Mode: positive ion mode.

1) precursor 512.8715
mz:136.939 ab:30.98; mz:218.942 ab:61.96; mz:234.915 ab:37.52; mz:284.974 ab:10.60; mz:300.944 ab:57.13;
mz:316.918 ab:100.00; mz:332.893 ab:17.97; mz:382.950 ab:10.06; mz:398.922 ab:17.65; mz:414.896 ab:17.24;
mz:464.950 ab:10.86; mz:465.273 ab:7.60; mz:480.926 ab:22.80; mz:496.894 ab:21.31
Reads as inorganic or metal-containing ion. (p = 0.80). RT 0.5 min.

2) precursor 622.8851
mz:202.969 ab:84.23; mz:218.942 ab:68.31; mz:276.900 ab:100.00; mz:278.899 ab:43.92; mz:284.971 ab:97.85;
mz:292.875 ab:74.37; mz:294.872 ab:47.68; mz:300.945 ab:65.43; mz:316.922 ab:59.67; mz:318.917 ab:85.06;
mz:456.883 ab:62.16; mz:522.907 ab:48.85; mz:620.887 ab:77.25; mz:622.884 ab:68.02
Reads as inorganic or metal-containing ion. (p = 0.80). RT 0.4 min.

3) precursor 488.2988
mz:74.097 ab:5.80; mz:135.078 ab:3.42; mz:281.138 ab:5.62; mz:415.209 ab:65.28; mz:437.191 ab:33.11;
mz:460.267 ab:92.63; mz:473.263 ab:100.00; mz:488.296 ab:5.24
Precursor loses C2H4 to 460.267. By mass alone: 74.097 C4H12N+. RT 0.6 min.

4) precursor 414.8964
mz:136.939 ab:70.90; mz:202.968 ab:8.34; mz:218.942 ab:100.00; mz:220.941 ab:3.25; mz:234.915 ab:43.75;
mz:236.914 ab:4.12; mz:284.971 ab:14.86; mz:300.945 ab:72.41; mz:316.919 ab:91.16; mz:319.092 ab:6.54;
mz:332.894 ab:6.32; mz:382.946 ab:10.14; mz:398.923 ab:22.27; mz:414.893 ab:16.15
Reads as inorganic or metal-containing ion. (p = 0.80). RT 0.5 min.

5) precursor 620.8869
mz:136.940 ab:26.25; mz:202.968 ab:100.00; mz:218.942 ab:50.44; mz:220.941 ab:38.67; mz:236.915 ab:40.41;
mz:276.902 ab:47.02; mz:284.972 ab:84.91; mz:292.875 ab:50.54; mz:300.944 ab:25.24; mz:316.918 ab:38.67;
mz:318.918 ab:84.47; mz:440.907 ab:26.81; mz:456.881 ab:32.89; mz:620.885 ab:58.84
Reads as salt cluster ion (C10H18O14ClPNa5K2+). (p = 0.66). RT 0.4 min.

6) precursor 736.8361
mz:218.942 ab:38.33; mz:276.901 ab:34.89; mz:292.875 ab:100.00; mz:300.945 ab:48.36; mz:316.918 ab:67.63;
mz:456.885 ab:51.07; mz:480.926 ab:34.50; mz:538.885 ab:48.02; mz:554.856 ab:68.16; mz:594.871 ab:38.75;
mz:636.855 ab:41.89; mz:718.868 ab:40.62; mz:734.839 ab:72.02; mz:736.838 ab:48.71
No annotation. RT 0.4 min.

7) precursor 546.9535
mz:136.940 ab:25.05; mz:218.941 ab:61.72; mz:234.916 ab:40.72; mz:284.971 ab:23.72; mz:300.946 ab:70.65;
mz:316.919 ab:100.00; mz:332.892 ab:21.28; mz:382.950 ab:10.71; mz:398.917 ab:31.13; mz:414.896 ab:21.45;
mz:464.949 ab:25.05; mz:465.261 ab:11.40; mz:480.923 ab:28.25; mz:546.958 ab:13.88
Reads as inorganic or metal-containing ion. (p = 0.80). RT 0.5 min.

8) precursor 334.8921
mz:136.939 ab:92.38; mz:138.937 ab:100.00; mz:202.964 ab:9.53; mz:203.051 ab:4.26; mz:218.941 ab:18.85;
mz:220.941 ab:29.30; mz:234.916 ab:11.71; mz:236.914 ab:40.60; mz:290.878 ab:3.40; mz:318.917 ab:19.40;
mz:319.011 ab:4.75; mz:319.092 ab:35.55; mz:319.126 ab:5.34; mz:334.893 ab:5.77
Reads as inorganic or metal-containing ion. (p = 0.80). RT 0.4 min.

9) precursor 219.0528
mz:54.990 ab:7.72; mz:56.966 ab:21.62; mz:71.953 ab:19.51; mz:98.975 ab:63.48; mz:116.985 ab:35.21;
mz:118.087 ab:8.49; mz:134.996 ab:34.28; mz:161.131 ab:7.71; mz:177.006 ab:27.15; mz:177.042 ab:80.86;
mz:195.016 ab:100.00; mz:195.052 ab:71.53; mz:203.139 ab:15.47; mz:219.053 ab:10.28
Precursor loses C2H2O to 177.042, C3H6 to 177.006. By mass alone: 118.087 C5H12NO2+. RT 0.2 min.

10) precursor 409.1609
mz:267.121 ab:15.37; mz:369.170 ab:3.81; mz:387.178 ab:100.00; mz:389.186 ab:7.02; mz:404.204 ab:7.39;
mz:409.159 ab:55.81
Composition C22H26NaO6+; not identified further. Another ion of the same compound would help confirm this. Some main peaks are unassigned, so the spectrum may be mixed. RT 0.6 min.

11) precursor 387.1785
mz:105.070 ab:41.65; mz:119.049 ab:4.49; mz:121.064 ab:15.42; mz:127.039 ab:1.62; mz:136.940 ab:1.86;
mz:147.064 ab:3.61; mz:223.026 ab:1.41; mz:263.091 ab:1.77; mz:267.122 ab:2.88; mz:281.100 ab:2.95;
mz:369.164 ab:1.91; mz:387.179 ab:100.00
C22H27O6+; most likely C22H26O6 as [M+H]+. No structure assigned. (p = 0.85). RT 0.5 min.
Chance of each structure for C22H26O6 [M+H]+: Cc1ccc(C2OC3COC(c4ccc(C)cc4)OC3C(C(O)CO)O2)cc1: 0.51 | Cc1ccc(C2OCC(C3OC(c4ccc(C)cc4)OC3C(O)CO)O2)cc1: 0.05 | Cc1ccc(C2OCC(C(O)C(O)C3COC(c4ccc(C)cc4)O3)O2)cc1: 0.04 | none of these: 0.40
Annotated peaks: 387.179 precursor | 281.100 C14H17O6+ (C8H10 lost) | 267.122 C14H19O5+ (C8H8O lost) | 263.091 C14H15O5+ (C8H12O lost) | 147.064 C6H11O4+ | 121.064 C8H9O+ | 119.049 C8H7O+ | 105.070 C8H9+

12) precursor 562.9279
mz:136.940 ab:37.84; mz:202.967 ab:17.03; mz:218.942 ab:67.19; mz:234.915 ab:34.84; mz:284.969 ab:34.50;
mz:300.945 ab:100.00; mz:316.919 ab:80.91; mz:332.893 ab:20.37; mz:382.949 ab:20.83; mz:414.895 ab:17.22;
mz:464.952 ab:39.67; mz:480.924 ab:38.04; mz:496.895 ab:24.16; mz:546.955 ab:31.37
Reads as inorganic or metal-containing ion. (p = 0.80). RT 0.5 min.

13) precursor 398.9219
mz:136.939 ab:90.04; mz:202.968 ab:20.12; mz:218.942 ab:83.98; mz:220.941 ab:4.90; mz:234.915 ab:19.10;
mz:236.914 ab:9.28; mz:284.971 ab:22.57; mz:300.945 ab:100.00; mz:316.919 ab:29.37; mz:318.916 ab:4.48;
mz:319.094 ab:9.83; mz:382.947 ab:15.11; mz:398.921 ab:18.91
Reads as inorganic or metal-containing ion. (p = 0.80). RT 0.4 min.

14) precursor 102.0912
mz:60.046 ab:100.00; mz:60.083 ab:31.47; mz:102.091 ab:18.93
Ion formula probably C5H12NO+. Some main peaks are unassigned, so the spectrum may be mixed. RT 0.2 min.

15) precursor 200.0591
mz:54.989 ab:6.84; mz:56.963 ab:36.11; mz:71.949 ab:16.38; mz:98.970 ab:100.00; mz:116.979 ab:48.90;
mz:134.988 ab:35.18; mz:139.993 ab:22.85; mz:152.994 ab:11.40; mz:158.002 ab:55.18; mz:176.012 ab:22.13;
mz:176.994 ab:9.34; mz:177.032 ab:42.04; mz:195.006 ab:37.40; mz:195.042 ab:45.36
Reads as calcium adduct ion (CaC7H14NO3+). This scan alone may not settle the call. (p = 0.78). RT 0.1 min.

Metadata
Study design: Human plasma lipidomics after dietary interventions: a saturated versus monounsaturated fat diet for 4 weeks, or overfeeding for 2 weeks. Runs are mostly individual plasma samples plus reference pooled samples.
Sample: run type: pooled QC
Dataset: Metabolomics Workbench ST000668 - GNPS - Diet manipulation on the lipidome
